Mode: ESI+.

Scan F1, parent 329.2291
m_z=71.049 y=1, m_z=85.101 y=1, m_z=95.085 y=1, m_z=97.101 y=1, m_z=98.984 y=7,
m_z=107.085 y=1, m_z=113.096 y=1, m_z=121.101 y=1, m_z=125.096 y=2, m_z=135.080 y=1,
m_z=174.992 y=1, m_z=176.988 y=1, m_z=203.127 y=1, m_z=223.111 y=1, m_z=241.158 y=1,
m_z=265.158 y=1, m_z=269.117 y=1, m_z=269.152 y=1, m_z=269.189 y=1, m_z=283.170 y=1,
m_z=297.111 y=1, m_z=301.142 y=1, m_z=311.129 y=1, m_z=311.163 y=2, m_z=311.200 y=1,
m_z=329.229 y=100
The ion is C16H34NaO5+. Another ion of the same compound would help confirm this. Eluted at 494 s.

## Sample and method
Source given for the study: environmental samples
MS platform: LTQ Orbitrap Elite
Material: sea spray aerosol on filter
Project: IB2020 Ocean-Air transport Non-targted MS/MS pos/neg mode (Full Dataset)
